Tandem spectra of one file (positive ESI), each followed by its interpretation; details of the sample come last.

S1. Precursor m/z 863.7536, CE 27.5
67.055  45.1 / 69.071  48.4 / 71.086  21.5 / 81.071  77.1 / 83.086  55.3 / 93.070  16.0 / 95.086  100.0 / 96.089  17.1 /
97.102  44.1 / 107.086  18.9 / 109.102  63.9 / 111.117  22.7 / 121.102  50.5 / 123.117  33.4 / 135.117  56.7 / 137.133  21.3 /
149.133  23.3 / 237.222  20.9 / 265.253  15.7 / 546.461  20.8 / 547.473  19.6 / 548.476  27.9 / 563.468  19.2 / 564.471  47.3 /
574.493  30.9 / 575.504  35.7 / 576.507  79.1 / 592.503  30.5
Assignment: Ion formula probably C53H100NO7+. Elutes at 15.2 min.

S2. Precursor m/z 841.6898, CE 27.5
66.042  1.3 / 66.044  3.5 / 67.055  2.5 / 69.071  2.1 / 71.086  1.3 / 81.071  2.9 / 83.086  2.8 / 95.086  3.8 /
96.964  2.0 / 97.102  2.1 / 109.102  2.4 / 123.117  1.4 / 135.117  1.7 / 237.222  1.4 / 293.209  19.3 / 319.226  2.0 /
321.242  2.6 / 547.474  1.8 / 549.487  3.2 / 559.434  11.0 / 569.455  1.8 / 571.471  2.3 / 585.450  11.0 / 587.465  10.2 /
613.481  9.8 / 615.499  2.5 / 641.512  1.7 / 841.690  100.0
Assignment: Ion formula probably C51H94NaO7+. Elutes at 15.3 min.
Fragment ions: 841.690: precursor; 615.499: C37H68NaO5+; 613.481: C37H66NaO5+; 585.450: C35H62NaO5+; 571.471: C35H64NaO4+; 569.455: C35H62NaO4+; 559.434: C33H60NaO5+; 549.487: C33H66NaO4+; 321.242: C18H34NaO3+; 319.226: C18H32NaO3+; 293.209: C16H30NaO3+; 237.222: C16H29O+; 109.102: C8H13+; 97.102: C7H13+; 95.086: C7H11+; 83.086: C6H11+; 81.071: C6H9+; 71.086: C5H11+; 69.071: C5H9+; 67.055: C5H7+

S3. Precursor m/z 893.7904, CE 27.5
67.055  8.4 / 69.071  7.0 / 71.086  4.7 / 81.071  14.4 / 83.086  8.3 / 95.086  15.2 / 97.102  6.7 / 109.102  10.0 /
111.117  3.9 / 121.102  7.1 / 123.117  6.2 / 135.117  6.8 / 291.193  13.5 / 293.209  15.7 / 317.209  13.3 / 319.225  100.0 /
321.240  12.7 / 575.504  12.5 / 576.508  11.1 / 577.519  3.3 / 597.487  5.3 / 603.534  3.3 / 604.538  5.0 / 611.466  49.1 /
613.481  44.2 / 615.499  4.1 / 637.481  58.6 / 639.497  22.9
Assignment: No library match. No formula scored well. Small ions: 109.102 C8H13+, 97.102 C7H13+, 95.086 C7H11+, 83.086 C6H11+, 81.071 C6H9+, 69.071 C5H9+, 67.055 C5H7+. The spectrum may be mixed. Elutes at 16.5 min.

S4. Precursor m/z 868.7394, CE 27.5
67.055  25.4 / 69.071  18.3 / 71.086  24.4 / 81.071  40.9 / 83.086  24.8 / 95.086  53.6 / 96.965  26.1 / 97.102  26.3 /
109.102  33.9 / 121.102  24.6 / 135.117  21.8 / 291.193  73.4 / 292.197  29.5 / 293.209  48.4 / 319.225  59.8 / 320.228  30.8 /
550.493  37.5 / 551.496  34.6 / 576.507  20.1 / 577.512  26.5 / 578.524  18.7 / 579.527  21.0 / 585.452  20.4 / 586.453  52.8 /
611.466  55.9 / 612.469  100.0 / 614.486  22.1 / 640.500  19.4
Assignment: Ion formula probably C55H98NO6+. Elutes at 16.7 min.

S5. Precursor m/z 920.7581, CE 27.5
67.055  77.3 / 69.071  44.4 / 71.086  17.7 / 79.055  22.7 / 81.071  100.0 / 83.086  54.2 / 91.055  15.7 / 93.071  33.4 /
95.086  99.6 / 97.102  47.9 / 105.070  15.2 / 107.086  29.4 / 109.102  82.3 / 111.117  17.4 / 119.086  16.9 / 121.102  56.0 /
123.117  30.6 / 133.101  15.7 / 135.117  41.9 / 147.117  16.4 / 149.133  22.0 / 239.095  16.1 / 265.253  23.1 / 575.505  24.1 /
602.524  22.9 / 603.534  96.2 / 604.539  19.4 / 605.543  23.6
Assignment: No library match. No formula scored well. Small ions: 147.117 C11H15+, 133.101 C10H13+, 119.086 C9H11+, 111.117 C8H15+, 109.102 C8H13+, 107.086 C8H11+, 105.070 C8H9+, 97.102 C7H13+, 95.086 C7H11+, 93.071 C7H9+, 91.055 C7H7+, 83.086 C6H11+, 81.071 C6H9+, 79.055 C6H7+, 71.086 C5H11+, 69.071 C5H9+, 67.055 C5H7+. Elutes at 17.4 min.

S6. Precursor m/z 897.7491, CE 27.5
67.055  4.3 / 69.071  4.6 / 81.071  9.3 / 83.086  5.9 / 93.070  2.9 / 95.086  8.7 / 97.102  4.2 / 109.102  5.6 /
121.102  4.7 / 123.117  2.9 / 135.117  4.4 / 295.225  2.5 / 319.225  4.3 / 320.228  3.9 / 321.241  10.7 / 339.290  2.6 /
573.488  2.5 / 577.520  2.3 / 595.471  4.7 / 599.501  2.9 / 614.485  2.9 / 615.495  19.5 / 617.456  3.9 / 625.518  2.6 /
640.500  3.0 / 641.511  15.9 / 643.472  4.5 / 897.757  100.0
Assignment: Ion formula C55H102NaO7+; adduct and structure open. (p = 0.97). Elutes at 17.5 min.
Fragment ions: 897.757: precursor; 625.518: C39H70NaO4+; 595.471: C37H64NaO4+; 573.488: C35H66NaO4+; 321.241: C18H34NaO3+; 319.225: C18H32NaO3+; 295.225: C16H32NaO3+; 109.102: C8H13+; 97.102: C7H13+; 95.086: C7H11+; 93.070: C7H9+; 83.086: C6H11+; 81.071: C6H9+; 69.071: C5H9+; 67.055: C5H7+

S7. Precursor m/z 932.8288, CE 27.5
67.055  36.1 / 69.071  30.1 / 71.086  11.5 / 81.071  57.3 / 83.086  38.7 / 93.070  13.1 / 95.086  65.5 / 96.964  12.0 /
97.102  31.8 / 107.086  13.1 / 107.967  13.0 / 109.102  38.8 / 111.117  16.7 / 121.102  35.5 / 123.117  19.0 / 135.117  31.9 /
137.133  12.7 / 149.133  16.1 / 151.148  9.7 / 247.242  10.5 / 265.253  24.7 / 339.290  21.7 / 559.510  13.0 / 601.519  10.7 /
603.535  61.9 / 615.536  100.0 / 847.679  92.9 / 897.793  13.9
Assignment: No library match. No formula scored well. Mass differences fit H2O + NH3 to 897.793. Small ions: 151.148 C11H19+, 111.117 C8H15+, 109.102 C8H13+, 107.086 C8H11+, 97.102 C7H13+, 95.086 C7H11+, 93.070 C7H9+, 83.086 C6H11+, 81.071 C6H9+, 71.086 C5H11+, 69.071 C5H9+, 67.055 C5H7+. Elutes at 17.6 min.

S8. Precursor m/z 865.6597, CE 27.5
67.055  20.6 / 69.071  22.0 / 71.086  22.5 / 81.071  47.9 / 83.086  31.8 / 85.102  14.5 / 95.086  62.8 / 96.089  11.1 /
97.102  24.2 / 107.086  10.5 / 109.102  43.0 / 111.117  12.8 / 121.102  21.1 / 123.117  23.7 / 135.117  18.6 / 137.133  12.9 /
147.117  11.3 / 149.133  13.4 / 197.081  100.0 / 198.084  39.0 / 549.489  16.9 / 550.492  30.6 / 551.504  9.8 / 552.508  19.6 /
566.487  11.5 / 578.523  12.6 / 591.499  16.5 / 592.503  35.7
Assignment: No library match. No formula scored well. Small ions: 147.117 C11H15+, 111.117 C8H15+, 109.102 C8H13+, 107.086 C8H11+, 97.102 C7H13+, 95.086 C7H11+, 85.102 C6H13+, 83.086 C6H11+, 81.071 C6H9+, 71.086 C5H11+, 69.071 C5H9+, 67.055 C5H7+. The spectrum may be mixed. Elutes at 17.6 min.

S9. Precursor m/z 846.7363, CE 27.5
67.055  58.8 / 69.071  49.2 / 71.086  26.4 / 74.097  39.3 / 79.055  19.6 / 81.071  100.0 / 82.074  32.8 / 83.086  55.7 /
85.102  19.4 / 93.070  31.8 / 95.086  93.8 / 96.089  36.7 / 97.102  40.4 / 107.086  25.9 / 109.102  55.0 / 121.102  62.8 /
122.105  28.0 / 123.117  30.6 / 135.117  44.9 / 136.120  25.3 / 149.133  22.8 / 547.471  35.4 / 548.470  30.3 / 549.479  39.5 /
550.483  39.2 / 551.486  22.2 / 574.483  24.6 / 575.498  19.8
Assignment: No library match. No formula scored well. Small ions: 109.102 C8H13+, 107.086 C8H11+, 97.102 C7H13+, 95.086 C7H11+, 93.070 C7H9+, 85.102 C6H13+, 83.086 C6H11+, 81.071 C6H9+, 79.055 C6H7+, 74.097 C4H12N+, 71.086 C5H11+, 69.071 C5H9+, 67.055 C5H7+. Elutes at 17.7 min.

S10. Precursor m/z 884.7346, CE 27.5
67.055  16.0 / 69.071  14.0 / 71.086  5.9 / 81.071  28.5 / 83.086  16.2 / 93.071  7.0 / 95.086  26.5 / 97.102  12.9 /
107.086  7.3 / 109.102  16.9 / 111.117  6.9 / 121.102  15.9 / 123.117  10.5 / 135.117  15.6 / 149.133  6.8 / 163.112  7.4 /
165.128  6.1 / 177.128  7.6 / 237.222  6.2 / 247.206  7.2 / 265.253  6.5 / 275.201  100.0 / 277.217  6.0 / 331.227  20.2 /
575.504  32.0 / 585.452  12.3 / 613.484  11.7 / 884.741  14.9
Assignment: Ion formula probably C55H98NO7+. (p = 0.51). Elutes at 18.1 min.
Fragment ions: 884.741: precursor; 613.484: C39H65O5+; 585.452: C37H61O5+; 575.504: C37H67O4+; 277.217: C18H29O2+; 275.201: C18H27O2+; 265.253: C18H33O+; 247.206: C17H27O+; 237.222: C16H29O+; 177.128: C12H17O+; 165.128: C11H17O+; 163.112: C11H15O+; 111.117: C8H15+; 109.102: C8H13+; 107.086: C8H11+; 97.102: C7H13+; 95.086: C7H11+; 93.071: C7H9+; 83.086: C6H11+; 81.071: C6H9+; 71.086: C5H11+; 69.071: C5H9+; 67.055: C5H7+

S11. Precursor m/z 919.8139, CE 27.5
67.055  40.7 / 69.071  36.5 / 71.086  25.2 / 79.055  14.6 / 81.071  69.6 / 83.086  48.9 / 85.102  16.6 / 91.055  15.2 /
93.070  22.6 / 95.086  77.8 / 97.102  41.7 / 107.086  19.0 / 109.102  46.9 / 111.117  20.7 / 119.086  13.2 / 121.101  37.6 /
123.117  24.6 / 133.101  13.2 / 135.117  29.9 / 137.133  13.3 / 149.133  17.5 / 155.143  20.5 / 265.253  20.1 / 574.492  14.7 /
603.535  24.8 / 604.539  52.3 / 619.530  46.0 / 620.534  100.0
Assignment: Ion formula probably C57H108NO7+. What was isolated is the M+1 isotope of that ion. (p = 0.81). Elutes at 18.1 min.

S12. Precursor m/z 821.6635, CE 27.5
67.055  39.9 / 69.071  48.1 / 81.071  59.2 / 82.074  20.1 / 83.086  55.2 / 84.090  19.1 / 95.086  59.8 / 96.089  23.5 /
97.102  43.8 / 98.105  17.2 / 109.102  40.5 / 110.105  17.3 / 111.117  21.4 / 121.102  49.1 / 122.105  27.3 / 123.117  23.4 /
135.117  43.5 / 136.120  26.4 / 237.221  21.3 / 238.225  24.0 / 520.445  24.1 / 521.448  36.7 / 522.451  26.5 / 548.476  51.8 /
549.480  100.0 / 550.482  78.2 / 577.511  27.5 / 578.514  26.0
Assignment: Ion formula C51H90NaO6+; adduct and structure open. This ion alone may not settle the call. The spectrum may be mixed. Elutes at 18.2 min.

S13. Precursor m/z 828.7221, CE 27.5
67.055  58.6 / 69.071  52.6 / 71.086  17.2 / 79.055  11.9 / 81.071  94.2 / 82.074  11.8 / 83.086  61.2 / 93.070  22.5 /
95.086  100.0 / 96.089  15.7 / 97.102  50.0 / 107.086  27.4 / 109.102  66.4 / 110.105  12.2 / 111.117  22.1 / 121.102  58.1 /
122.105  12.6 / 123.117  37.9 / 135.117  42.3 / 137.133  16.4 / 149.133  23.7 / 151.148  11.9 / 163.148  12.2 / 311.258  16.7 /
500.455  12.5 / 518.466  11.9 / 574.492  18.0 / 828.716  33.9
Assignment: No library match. No formula scored well. Small ions: 151.148 C11H19+, 111.117 C8H15+, 109.102 C8H13+, 107.086 C8H11+, 97.102 C7H13+, 95.086 C7H11+, 93.070 C7H9+, 83.086 C6H11+, 81.071 C6H9+, 79.055 C6H7+, 71.086 C5H11+, 69.071 C5H9+, 67.055 C5H7+. Elutes at 18.4 min.

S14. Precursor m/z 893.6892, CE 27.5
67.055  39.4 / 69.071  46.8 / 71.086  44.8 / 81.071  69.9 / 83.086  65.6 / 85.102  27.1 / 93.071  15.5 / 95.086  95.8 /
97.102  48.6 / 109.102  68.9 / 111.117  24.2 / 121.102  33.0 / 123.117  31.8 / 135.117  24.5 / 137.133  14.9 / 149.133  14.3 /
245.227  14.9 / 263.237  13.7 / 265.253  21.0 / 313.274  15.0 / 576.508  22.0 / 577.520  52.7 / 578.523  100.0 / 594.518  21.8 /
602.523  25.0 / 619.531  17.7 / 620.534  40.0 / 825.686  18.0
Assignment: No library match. No formula scored well. Small ions: 111.117 C8H15+, 109.102 C8H13+, 97.102 C7H13+, 95.086 C7H11+, 93.071 C7H9+, 85.102 C6H13+, 83.086 C6H11+, 81.071 C6H9+, 71.086 C5H11+, 69.071 C5H9+, 67.055 C5H7+. The spectrum may be mixed. Elutes at 18.7 min.

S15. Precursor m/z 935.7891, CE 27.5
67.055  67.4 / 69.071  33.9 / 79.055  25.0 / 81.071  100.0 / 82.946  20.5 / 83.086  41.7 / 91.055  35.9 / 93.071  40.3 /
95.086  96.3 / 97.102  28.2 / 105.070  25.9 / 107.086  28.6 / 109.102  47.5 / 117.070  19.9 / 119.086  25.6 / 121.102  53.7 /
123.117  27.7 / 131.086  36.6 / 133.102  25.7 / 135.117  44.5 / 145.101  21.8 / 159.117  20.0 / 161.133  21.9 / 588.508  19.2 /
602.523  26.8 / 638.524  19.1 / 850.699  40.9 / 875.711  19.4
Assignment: Ion formula probably C60H104NO6+. What was isolated is the M+1 isotope of that ion. (p = 0.84). Elutes at 18.8 min.

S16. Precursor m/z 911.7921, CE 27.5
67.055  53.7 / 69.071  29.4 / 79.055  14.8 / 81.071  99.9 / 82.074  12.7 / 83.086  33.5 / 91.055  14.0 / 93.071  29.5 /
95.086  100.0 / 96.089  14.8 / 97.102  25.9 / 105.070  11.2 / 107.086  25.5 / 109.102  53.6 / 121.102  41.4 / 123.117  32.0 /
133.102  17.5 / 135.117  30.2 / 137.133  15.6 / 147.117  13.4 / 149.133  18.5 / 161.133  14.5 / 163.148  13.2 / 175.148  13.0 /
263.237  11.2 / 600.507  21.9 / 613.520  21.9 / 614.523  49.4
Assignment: Ion formula probably C58H104NO6+. Elutes at 19.1 min.

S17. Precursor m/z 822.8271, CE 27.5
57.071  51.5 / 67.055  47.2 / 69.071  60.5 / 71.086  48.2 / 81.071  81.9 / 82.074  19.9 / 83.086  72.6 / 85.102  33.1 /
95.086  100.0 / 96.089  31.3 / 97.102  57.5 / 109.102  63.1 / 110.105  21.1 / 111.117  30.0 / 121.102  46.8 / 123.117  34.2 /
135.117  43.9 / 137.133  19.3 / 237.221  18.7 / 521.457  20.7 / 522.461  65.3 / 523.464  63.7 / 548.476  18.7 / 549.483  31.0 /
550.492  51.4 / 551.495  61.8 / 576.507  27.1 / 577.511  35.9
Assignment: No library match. No formula scored well. Small ions: 111.117 C8H15+, 109.102 C8H13+, 97.102 C7H13+, 95.086 C7H11+, 85.102 C6H13+, 83.086 C6H11+, 81.071 C6H9+, 71.086 C5H11+, 69.071 C5H9+, 67.055 C5H7+. The spectrum may be mixed. Elutes at 19.4 min.

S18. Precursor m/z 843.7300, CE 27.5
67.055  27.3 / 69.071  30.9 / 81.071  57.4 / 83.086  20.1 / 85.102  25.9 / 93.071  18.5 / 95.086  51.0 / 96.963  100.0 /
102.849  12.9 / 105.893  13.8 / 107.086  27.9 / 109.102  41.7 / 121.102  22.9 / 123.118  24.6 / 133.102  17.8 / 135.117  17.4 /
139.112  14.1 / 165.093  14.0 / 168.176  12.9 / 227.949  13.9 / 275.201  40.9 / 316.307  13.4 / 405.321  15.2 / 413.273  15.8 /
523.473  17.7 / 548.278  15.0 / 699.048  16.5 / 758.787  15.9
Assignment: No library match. No formula scored well. Small ions: 168.176 C11H22N+, 139.112 C9H15O+, 133.102 C10H13+, 109.102 C8H13+, 107.086 C8H11+, 95.086 C7H11+, 93.071 C7H9+, 85.102 C6H13+, 83.086 C6H11+, 81.071 C6H9+, 69.071 C5H9+, 67.055 C5H7+. Elutes at 19.4 min.

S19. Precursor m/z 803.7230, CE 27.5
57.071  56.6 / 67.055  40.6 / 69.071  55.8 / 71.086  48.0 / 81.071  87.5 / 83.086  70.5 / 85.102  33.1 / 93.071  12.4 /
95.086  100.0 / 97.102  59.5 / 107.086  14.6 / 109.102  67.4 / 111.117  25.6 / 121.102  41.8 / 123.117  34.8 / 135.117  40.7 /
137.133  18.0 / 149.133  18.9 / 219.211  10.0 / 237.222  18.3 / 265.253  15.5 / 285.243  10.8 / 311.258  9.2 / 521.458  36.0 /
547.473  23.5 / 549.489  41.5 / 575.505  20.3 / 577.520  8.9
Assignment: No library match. No formula scored well. Small ions: 111.117 C8H15+, 109.102 C8H13+, 107.086 C8H11+, 97.102 C7H13+, 95.086 C7H11+, 93.071 C7H9+, 85.102 C6H13+, 83.086 C6H11+, 81.071 C6H9+, 71.086 C5H11+, 69.071 C5H9+, 67.055 C5H7+. Elutes at 19.5 min.

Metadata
Species: Homo sapiens
Instrument: Thermo Q Exactive Orbitrap
This injection: material: adipose tissue; extract: hexane phase (neutral lipids); clinical group: healthy; sample source: Gluteal WAT; chromatography: Reversed phase; Thermo Accucore C18 (150 x 2.1mm,2.6um)
Study: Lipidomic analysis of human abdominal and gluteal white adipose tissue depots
